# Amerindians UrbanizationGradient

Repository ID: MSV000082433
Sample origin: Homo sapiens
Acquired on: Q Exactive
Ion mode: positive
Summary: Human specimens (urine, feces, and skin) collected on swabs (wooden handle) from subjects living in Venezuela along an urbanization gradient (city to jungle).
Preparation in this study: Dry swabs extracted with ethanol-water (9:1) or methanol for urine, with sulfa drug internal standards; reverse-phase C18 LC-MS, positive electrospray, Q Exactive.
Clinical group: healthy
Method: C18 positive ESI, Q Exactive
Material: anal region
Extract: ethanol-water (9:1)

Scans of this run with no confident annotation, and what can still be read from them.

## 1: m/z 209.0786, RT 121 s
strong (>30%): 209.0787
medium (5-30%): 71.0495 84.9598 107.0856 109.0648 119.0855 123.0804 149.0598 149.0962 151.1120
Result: Likely formula C9H14O4 ([M+Na]+, ion C9H14NaO4+). This ion alone may not settle the call. (p = 0.83).
Annotated peaks: 71.0495 C4H7O+; 107.0856 C8H11+; 109.0648 C7H9O+; 149.0598 C9H9O2+; 209.0787 C9H14NaO4+ precursor

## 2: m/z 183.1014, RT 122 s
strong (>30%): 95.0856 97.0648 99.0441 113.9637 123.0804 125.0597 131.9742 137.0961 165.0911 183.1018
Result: Likely formula C10H14O3 ([M+H]+, ion C10H15O3+). (p = 0.83).
Annotated peaks: 95.0856 C7H11+; 97.0648 C6H9O+; 99.0441 C5H7O2+; 125.0597 C7H9O2+; 137.0961 C9H13O+; 165.0911 C10H13O2+; 183.1018 C10H15O3+ precursor

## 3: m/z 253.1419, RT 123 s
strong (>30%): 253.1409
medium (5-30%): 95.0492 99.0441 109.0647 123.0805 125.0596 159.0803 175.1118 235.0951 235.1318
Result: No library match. No formula scored well. Losses from the precursor: H2O to 235.1318. Low-mass fragments fit 99.0441 C5H7O2+, 95.0492 C6H7O+.

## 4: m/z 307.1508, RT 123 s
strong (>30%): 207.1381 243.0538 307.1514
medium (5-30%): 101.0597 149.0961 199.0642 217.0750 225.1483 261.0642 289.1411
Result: Likely formula C15H24O5 ([M+Na]+, ion C15H24NaO5+).

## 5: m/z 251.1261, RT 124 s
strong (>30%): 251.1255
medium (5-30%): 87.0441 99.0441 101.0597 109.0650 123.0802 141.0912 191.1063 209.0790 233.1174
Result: Ion formula probably C12H20NaO4+. (p = 0.68).
Annotated peaks: 87.0441 C4H7O2+; 99.0441 C5H7O2+; 101.0597 C5H9O2+; 109.0650 C7H9O+; 141.0912 C8H13O2+; 191.1063 C12H15O2+; 209.0790 C9H14NaO4+; 251.1255 C12H20NaO4+ precursor

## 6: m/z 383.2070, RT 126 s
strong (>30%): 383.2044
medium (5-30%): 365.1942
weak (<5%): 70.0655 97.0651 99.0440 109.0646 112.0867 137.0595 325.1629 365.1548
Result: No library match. No formula scored well. Low-mass fragments fit 112.0867 C5H10N3+, 97.0651 C6H9O+, 70.0655 C4H8N+. Often a marker: 70.0655 (proline immonium); isomers are possible.

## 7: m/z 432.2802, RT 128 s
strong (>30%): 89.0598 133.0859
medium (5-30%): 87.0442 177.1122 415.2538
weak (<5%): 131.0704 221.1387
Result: Likely Nonaethylene glycol, OCCOCCOCCOCCOCCOCCOCCOCCOCCO (C18H38O10, [M+NH4]+). (p = 0.88).
Annotated peaks: 87.0442 C4H7O2+; 89.0598 C4H9O2+ (piece *CCOCCO); 133.0859 C6H13O3+ (piece *CCOCCOCCO); 177.1122 C8H17O4+ (piece *CCOCCOCCOCCO); 415.2538 C18H39O10+
Possible structures for C18H38O10 [M+NH4]+ (probability): Nonaethylene glycol, OCCOCCOCCOCCOCCOCCOCCOCCOCCO, p=0.88; other, p=0.12

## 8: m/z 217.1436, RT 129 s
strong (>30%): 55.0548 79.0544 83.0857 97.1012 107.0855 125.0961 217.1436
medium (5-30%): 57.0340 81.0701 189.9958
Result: A weak lead: MG 8:1, C11H20O4, [M+H]+. (p = 0.54).
Annotated peaks: 55.0548 C4H7+; 57.0340 C3H5O+; 79.0544 C6H7+; 81.0701 C6H9+; 83.0857 C6H11+; 97.1012 C7H13+; 107.0855 C8H11+; 217.1436 C11H21O4+ precursor

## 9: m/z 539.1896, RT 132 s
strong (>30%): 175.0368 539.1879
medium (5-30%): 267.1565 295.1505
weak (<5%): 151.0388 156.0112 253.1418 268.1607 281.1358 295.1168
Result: [M+Na]+ of C27H32O10; a weak lead is COc1cc(C(O)C(CO)Oc2ccc(C(O)C(CO)c3ccc(O)c(OC)c3)cc2OC)ccc1O or something close to it. Class: Dibenzylbutane lignans. This ion alone may not settle the call. (p = 0.52).
Annotated peaks: 151.0388 C8H7O3+; 175.0368 C8H8NaO3+; 253.1418 C12H22NaO4+; 267.1565 C13H24NaO4+; 281.1358 C13H22NaO5+; 295.1505 C14H24NaO5+; 539.1879 C27H32NaO10+ precursor

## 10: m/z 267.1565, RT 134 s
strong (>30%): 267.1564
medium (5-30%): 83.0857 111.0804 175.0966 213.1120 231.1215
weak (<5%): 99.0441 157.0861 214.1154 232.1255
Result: Likely formula C13H24O4 ([M+Na]+, ion C13H24NaO4+). (p = 0.81).
Annotated peaks: 83.0857 C6H11+; 99.0441 C5H7O2+; 111.0804 C7H11O+; 157.0861 C8H13O3+; 175.0966 C8H15O4+; 267.1564 C13H24NaO4+ precursor

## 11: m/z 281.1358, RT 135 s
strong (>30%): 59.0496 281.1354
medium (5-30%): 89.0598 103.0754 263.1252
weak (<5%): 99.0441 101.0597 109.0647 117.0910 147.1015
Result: Ion formula probably C13H22NaO5+. This ion alone may not settle the call. (p = 0.90).
Annotated peaks: 59.0496 C3H7O+; 89.0598 C4H9O2+; 99.0441 C5H7O2+; 101.0597 C5H9O2+; 103.0754 C5H11O2+; 109.0647 C7H9O+; 117.0910 C6H13O2+; 147.1015 C7H15O3+; 263.1252 C13H20NaO4+; 281.1354 C13H22NaO5+ precursor

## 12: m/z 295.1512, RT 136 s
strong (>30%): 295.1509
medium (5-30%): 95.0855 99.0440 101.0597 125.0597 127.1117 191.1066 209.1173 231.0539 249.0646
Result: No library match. No formula scored well. Low-mass fragments fit 125.0597 C7H9O2+, 101.0597 C5H9O2+, 95.0855 C7H11+.

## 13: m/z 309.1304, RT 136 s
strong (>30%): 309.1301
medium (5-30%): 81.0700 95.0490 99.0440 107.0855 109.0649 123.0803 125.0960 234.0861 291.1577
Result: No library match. No formula scored well. Low-mass fragments fit 109.0649 C7H9O+, 107.0855 C8H11+, 81.0700 C6H9+.

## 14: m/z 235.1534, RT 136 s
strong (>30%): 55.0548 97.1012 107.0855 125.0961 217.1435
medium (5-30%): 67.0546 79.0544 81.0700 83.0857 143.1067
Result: A weak lead: MG 8:0;O, C11H22O5, [M+H]+. (p = 0.77).
Annotated peaks: 55.0548 C4H7+; 67.0546 C5H7+; 79.0544 C6H7+; 81.0700 C6H9+; 83.0857 C6H11+; 97.1012 C7H13+; 107.0855 C8H11+; 143.1067 C8H15O2+; 217.1435 C11H21O4+

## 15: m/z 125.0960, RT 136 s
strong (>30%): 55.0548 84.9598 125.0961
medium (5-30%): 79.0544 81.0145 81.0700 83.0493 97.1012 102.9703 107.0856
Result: Ion formula probably C8H13O+. May be an in-source fragment. (p = 0.89).
Annotated peaks: 55.0548 C4H7+; 79.0544 C6H7+; 81.0700 C6H9+; 83.0493 C5H7O+; 97.1012 C7H13+; 107.0856 C8H11+

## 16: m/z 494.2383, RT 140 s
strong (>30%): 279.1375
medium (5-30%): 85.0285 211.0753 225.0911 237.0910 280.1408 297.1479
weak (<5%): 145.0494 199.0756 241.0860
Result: Likely formula C25H32O9 ([M+NH4]+, ion C25H36NO9+). Much of the strong signal is not assigned to this ion.

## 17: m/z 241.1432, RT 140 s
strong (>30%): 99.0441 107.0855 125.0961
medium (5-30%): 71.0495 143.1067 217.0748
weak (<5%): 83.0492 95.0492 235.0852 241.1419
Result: Likely formula C13H20O4 ([M+H]+, ion C13H21O4+). (p = 0.84).
Annotated peaks: 71.0495 C4H7O+; 99.0441 C5H7O2+; 107.0855 C8H11+; 143.1067 C8H15O2+; 241.1419 C13H21O4+ precursor
Possible structures for C13H20O4 [M+H]+ (probability): 6,6-dimethylundecane-2,5,7,10-tetrone, CC(=O)CCC(=O)C(C)(C)C(=O)CCC(C)=O (in silico), p=0.13; tridecane-2,5,9,12-tetrone, CC(=O)CCC(=O)CCCC(=O)CCC(C)=O, p=0.08; CC12CCC3(OO1)C(C)(C)CCC(=O)C3(C)O2, p=0.03; other, p=0.76

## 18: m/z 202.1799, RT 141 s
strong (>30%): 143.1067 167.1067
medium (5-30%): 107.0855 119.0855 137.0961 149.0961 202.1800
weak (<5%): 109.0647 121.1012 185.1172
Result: [M]+ of C11H24NO2; best candidate, uncertain: Hexanoylcholine, CCCCCC(=O)OCC[N+](C)(C)C. Class: Organonitrogen compounds. (p = 0.60).
Annotated peaks: 107.0855 C8H11+; 109.0647 C7H9O+; 143.1067 C8H15O2+; 202.1800 C11H24NO2+ precursor
Possible structures for C11H24NO2 [M]+ (probability): Hexanoylcholine, CCCCCC(=O)OCC[N+](C)(C)C, p=0.60; other, p=0.40

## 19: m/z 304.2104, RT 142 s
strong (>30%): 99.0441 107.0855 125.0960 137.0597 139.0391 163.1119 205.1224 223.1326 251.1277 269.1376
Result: Ion formula probably C15H30NO5+. This scan alone may not settle the call. (p = 0.73).
Annotated peaks: 99.0441 C5H7O2+; 107.0855 C8H11+; 137.0597 C8H9O2+; 139.0391 C7H7O3+; 163.1119 C11H15O+; 205.1224 C13H17O2+; 223.1326 C13H19O3+

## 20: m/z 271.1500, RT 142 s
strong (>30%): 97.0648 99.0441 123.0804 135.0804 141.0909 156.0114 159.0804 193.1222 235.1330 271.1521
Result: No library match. No formula scored well.

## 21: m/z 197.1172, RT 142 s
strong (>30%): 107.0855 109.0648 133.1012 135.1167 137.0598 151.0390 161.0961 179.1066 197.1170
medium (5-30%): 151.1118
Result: Likely Loliolide, CC1(C)CC(O)CC2(C)OC(=O)C=C12 (C11H16O3, [M+H]+). Class: Benzofurans. (p = 0.80).
Annotated peaks: 107.0855 C8H11+; 109.0648 C7H9O+; 133.1012 C10H13+; 135.1167 C10H15+; 137.0598 C8H9O2+; 151.1118 C10H15O+; 161.0961 C11H13O+; 179.1066 C11H15O2+; 197.1170 C11H17O3+ precursor
Possible structures for C11H16O3 [M+H]+ (probability): Loliolide, CC1(C)CC(O)CC2(C)OC(=O)C=C12, p=0.80; other, p=0.20

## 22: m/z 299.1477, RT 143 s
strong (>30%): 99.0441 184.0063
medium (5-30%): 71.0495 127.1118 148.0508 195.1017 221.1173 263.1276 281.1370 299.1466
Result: Composition C15H23O6+; not identified further. This scan alone may not settle the call. (p = 0.94).
Annotated peaks: 71.0495 C4H7O+; 99.0441 C5H7O2+; 127.1118 C8H15O+; 195.1017 C11H15O3+; 221.1173 C13H17O3+; 263.1276 C15H19O4+; 281.1370 C15H21O5+; 299.1466 C15H23O6+ precursor

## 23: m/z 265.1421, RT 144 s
strong (>30%): 99.0440 265.1415
medium (5-30%): 85.0649 93.0699 109.0648 121.1011 123.0803 183.1015 205.1223 247.1324
Result: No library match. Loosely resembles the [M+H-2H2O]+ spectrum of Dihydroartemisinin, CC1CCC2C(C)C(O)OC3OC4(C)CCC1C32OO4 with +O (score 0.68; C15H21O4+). Tentative formulas, best first: C15H21O4+ (score 0.89, explains 100%). Assuming C15H21O4+: fragments: 247.1324 C15H19O3+, 205.1223 C13H17O2+, 183.1015 C10H15O3+, 109.0648 C7H9O+, 99.0440 C5H7O2+, 93.0699 C7H9+, 85.0649 C5H9O+. Losses from the precursor: H2O to 247.1324, C2H4O2 to 205.1223.

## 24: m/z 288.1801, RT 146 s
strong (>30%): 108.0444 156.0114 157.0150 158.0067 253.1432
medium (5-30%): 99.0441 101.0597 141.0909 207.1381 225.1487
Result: Likely formula C14H25NO5 ([M+H]+, ion C14H26NO5+). This scan alone may not settle the call. (p = 0.75).
Annotated peaks: 99.0441 C5H7O2+; 101.0597 C5H9O2+; 108.0444 C6H6NO+; 141.0909 C8H13O2+; 207.1381 C13H19O2+; 225.1487 C13H21O3+; 253.1432 C14H21O4+

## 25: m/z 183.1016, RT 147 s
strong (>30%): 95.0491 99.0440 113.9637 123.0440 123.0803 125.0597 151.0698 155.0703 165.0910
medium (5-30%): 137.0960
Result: Likely formula C10H14O3 ([M+H]+, ion C10H15O3+). (p = 0.78).
Annotated peaks: 95.0491 C6H7O+; 99.0440 C5H7O2+; 123.0440 C7H7O2+; 125.0597 C7H9O2+; 137.0960 C9H13O+; 155.0703 C8H11O3+; 165.0910 C10H13O2+

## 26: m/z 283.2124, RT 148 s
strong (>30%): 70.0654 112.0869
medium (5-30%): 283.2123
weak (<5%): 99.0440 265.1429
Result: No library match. Tentative formulas, best first: C14H27N4O2+ (score 0.66, explains 76%). The first would be C14H26N4O2 as [M+H]+. Assuming C14H27N4O2+: peaks explained: 112.0869 C5H10N3+, 99.0440 C5H7O2+, 70.0654 C4H8N+.

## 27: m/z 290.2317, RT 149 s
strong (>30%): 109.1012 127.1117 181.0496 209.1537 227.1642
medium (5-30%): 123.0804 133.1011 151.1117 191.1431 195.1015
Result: Likely formula C15H28O4 ([M+NH4]+, ion C15H32NO4+). (p = 0.84).
Annotated peaks: 109.1012 C8H13+; 127.1117 C8H15O+; 133.1011 C10H13+; 151.1117 C10H15O+; 191.1431 C13H19O+; 209.1537 C13H21O2+; 227.1642 C13H23O3+

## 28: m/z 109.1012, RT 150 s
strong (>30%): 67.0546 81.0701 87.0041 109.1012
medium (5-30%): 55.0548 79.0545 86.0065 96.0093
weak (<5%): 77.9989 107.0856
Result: Composition C8H13+; not identified further. (p = 1.00).
Annotated peaks: 55.0548 C4H7+; 67.0546 C5H7+; 79.0545 C6H7+; 81.0701 C6H9+; 109.1012 C8H13+ precursor

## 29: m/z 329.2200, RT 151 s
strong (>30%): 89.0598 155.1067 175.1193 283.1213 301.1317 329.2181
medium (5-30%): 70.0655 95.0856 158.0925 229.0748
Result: Ion formula probably C15H29N4O4+. (p = 0.74).
Annotated peaks: 70.0655 C4H8N+; 95.0856 C7H11+; 155.1067 C9H15O2+; 158.0925 C6H12N3O2+; 175.1193 C6H15N4O2+; 329.2181 C15H29N4O4+ precursor

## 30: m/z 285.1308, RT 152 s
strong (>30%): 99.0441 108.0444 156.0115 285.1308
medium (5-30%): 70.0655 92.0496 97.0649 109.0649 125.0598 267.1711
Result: Ion formula probably C12H22NaO6+. This ion alone may not settle the call.

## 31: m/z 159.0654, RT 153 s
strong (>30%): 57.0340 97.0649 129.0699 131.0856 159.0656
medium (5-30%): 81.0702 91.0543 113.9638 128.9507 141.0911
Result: Likely formula C7H10O4 ([M+H]+, ion C7H11O4+).

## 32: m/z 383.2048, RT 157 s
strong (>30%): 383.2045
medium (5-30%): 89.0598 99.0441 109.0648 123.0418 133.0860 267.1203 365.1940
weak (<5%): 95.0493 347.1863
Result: Ion formula probably C18H32NaO7+. This scan alone may not settle the call. (p = 0.71).
Annotated peaks: 89.0598 C4H9O2+; 95.0493 C6H7O+; 99.0441 C5H7O2+; 109.0648 C7H9O+; 123.0418 C5H8NaO2+; 133.0860 C6H13O3+; 267.1203 C12H20NaO5+; 365.1940 C18H30NaO6+; 383.2045 C18H32NaO7+ precursor

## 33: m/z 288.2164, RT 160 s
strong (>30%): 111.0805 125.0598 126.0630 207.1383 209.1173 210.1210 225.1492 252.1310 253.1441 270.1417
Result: Ion formula probably C15H30NO4+. This scan alone may not settle the call. (p = 0.76).
Annotated peaks: 111.0805 C7H11O+; 125.0598 C7H9O2+; 207.1383 C13H19O2+; 225.1492 C13H21O3+

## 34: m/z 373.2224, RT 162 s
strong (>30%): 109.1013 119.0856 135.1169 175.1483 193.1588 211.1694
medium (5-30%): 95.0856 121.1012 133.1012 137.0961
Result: Likely formula C19H32O7 ([M+H]+, ion C19H33O7+). (p = 0.98).
Annotated peaks: 95.0856 C7H11+; 109.1013 C8H13+; 119.0856 C9H11+; 133.1012 C10H13+; 135.1169 C10H15+; 137.0961 C9H13O+; 175.1483 C13H19+; 193.1588 C13H21O+; 211.1694 C13H23O2+
Possible structures for C19H32O7 [M+H]+ (probability): CC1=CC(=O)CC(C)(C)C1CCC(C)OC1OC(CO)C(O)C(O)C1O, p=0.12; other, p=0.88
